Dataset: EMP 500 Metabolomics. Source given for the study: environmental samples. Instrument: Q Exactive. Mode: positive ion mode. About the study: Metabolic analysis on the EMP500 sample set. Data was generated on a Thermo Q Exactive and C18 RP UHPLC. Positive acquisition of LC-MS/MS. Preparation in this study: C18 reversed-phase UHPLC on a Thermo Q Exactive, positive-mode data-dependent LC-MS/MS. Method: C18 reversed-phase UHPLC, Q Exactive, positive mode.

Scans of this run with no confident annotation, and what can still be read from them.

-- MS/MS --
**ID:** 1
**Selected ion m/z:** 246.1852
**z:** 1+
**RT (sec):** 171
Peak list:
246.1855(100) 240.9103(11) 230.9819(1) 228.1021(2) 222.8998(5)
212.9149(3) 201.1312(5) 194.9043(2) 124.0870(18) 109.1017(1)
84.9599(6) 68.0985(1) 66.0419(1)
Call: Best ion formula, uncertain: C16H24NO+. This scan alone may not settle the call.

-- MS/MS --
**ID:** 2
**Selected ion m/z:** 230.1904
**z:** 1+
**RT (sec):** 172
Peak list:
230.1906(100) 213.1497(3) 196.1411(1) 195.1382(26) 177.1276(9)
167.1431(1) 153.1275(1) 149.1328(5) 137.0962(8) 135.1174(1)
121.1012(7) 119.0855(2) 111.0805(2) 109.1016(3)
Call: Best ion formula, uncertain: C16H24N+. Another ion of the same compound would help confirm this.

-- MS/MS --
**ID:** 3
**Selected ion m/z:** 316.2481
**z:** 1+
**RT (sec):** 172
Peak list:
298.2140(11) 298.1207(16) 270.2207(14) 253.1792(37)(C15H25O3+) 193.1597(10)
176.0551(18) 174.1268(9) 159.1164(7)(C12H15+) 145.8460(9) 135.0802(10)(C9H11O+)
123.1169(38)(C9H15+) 123.0808(8)(C8H11O+) 121.1011(11)(C9H13+) 102.0911(42) 100.0753(7)
96.1317(8) 95.9764(7) 81.0698(8)(C6H9+) 80.9481(13) 76.0395(17)
59.0609(100) 57.0704(9)(C4H9+)
Call: Best ion formula, uncertain: C17H34NO4+. (p = 0.58)

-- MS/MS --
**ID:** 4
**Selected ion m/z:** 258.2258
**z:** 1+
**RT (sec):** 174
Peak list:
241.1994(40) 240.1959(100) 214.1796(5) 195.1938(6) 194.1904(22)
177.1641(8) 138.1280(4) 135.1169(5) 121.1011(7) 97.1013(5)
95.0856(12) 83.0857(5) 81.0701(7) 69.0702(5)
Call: Best ion formula, uncertain: C14H29N2O2+. The selected precursor is its M+1 isotope peak. (p = 0.84)

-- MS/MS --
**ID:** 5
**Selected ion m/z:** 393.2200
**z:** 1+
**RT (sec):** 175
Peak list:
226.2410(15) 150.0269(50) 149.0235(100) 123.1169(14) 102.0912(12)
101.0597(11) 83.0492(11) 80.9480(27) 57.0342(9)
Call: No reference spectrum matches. No formula scored well. Fragments with one fitting formula: 123.1169 C9H15+, 57.0342 C3H5O+.

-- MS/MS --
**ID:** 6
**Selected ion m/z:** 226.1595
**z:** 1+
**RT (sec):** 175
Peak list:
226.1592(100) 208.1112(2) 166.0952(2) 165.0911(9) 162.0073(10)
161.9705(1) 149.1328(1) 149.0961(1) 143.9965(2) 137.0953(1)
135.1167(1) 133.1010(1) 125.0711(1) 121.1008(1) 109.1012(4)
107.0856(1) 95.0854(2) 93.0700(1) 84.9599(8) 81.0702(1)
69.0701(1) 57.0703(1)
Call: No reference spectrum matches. No formula scored well. Fragments with one fitting formula: 133.1010 C10H13+, 121.1008 C9H13+, 107.0856 C8H11+, 95.0854 C7H11+, 93.0700 C7H9+, 81.0702 C6H9+, 69.0701 C5H9+.

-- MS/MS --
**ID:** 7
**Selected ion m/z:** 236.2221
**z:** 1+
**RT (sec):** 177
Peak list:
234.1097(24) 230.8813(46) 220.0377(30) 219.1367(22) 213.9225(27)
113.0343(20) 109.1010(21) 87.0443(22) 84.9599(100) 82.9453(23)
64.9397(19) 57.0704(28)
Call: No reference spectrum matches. No formula scored well.

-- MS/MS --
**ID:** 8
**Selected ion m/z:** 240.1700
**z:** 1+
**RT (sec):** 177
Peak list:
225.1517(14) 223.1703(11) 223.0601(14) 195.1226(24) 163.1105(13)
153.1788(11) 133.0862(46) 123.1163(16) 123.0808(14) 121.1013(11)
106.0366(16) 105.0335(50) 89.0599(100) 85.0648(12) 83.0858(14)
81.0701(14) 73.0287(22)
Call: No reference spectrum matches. No formula scored well. Fragments with one fitting formula: 123.1163 C9H15+, 123.0808 C8H11O+, 121.1013 C9H13+, 89.0599 C4H9O2+, 83.0858 C6H11+, 81.0701 C6H9+, 73.0287 C3H5O2+. Often a marker: 89.0599 (polyethylene glycol unit); isomers are possible.

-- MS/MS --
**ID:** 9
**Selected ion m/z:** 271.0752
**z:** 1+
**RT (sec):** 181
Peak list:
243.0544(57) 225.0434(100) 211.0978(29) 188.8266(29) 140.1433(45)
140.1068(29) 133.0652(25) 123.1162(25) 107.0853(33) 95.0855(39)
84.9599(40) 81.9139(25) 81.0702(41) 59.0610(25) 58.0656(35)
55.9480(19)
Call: Reads as siloxane background ion. This scan alone may not settle the call. (p = 0.93)

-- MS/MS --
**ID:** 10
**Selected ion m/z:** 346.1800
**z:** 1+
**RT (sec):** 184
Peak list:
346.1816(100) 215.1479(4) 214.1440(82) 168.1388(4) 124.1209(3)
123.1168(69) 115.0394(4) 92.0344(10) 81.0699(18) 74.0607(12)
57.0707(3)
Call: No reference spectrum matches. Tentative formulas, best first: C15H28N3O4S+ (88% of fragment height). Fragments with one fitting formula: 123.1168 C9H15+, 81.0699 C6H9+, 74.0607 C3H8NO+.

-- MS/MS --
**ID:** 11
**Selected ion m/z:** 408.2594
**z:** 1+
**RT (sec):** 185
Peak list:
408.2569(100)(precursor) 360.4332(6) 301.8838(6) 299.2531(6) 266.9437(7)
111.0802(8)(C7H11O+) 109.0646(6)(C7H9O+) 101.0595(8)(C5H9O2+) 99.0440(29)(C5H7O2+) 97.0646(24)(C6H9O+)
80.9477(9) 67.0545(6)(C5H7+) 66.0622(5) 59.0496(7)(C3H7O+) 55.0547(6)(C4H7+)
Call: Best ion formula, uncertain: C19H38NO8+.

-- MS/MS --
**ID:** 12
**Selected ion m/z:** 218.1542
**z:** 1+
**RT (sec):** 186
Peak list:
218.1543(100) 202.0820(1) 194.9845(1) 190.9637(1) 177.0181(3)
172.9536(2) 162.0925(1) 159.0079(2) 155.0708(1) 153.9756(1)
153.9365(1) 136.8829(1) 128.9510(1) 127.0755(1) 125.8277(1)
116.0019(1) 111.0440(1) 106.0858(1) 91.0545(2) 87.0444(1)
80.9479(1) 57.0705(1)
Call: Best ion formula, uncertain: C14H20NO+. This scan alone may not settle the call.

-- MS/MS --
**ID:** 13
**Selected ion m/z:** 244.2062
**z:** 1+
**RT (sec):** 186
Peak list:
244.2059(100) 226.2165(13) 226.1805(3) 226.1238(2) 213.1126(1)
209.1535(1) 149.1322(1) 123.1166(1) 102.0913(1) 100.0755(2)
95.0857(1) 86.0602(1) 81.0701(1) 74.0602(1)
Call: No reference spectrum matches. No formula scored well. Fragments with one fitting formula: 149.1322 C11H17+, 123.1166 C9H15+, 95.0857 C7H11+.

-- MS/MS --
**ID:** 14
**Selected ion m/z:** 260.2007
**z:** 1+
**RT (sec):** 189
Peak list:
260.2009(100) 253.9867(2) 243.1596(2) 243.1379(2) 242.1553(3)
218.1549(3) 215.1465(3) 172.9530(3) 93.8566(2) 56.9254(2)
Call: Best ion formula, uncertain: C17H26NO+.

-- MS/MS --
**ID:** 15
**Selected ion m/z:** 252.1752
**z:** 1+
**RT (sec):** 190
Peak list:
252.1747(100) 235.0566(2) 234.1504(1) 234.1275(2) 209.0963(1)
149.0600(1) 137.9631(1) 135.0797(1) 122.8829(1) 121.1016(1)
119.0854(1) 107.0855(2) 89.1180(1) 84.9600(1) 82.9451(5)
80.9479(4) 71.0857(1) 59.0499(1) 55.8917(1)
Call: Best ion formula, uncertain: C18H22N+. Another ion of the same compound would help confirm this.

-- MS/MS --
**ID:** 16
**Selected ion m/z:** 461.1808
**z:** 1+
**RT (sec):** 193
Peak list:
311.1130(5)(C15H19O7+) 165.0546(5)(C9H9O3+) 163.0387(7)(C9H7O3+) 149.0599(9)(C9H9O2+) 147.0650(16)(C6H11O4+)
147.0444(8)(C9H7O2+) 135.0806(10)(C9H11O+) 133.0649(100)(C9H9O+) 129.0546(9)(C6H9O3+) 119.0857(62)(C9H11+)
111.0441(5)(C6H7O2+) 85.0285(5)(C4H5O2+) 69.0338(22)(C4H5O+)
Call: Best ion formula, uncertain: C24H29O9+. (p = 0.51)

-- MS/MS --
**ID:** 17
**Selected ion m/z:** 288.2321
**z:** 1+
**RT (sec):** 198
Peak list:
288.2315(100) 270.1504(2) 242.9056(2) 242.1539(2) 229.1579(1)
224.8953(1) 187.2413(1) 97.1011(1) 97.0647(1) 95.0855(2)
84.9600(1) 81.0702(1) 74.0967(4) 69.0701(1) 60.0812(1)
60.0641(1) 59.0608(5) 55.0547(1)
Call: Best ion formula, uncertain: C19H30NO+. Another ion of the same compound would help confirm this.

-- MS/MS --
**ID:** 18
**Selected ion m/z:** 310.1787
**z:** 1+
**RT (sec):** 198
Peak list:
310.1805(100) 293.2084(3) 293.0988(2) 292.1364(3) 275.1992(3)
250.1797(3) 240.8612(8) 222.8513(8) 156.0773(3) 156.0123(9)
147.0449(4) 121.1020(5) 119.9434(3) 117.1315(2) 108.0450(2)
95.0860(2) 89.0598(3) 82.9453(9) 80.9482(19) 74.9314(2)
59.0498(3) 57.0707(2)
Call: Best ion formula, uncertain: C20H24NO2+. This scan alone may not settle the call.

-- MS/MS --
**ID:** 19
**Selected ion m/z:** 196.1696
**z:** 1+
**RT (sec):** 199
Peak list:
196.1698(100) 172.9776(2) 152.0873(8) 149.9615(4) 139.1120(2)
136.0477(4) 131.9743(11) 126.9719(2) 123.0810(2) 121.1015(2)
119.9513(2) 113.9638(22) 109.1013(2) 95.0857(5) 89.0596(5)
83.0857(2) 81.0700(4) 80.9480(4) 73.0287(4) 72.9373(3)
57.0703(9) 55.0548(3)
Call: Best ion formula, uncertain: C12H22NO+. This scan alone may not settle the call.

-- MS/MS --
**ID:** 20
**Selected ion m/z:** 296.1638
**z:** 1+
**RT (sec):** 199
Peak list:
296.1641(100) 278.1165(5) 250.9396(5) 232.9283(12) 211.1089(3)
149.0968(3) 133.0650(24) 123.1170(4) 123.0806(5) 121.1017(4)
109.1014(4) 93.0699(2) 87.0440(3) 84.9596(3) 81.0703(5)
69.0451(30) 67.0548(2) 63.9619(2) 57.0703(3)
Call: Ion formula C19H22NO2+; adduct and structure open. This scan alone may not settle the call.

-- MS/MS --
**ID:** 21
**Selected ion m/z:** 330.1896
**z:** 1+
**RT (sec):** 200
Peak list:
330.1872(38) 312.2308(7) 285.2544(5) 268.2266(15) 190.0712(36)(C7H12NO5+)
172.0608(9)(C7H10NO4+) 123.1169(43)(C9H15+) 115.0390(100)(C5H7O3+) 101.0709(7) 100.0758(10)(C5H10NO+)
98.0602(7)(C5H8NO+) 81.0699(15)(C6H9+) 74.0603(12)(C3H8NO+) 72.0810(14)(C4H10N+) 57.0704(7)(C4H9+)
Call: Best ion formula, uncertain: C16H28NO6+. (p = 0.70)

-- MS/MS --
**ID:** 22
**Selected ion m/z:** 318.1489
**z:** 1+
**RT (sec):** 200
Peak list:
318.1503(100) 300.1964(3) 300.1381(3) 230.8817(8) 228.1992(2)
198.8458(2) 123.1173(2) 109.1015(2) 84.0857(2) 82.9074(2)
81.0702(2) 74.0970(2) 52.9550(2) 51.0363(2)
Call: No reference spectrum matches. No formula scored well. Precursor loses H2O to 300.1381. Fragments with one fitting formula: 123.1173 C9H15+, 109.1015 C8H13+, 81.0702 C6H9+, 74.0970 C4H12N+.
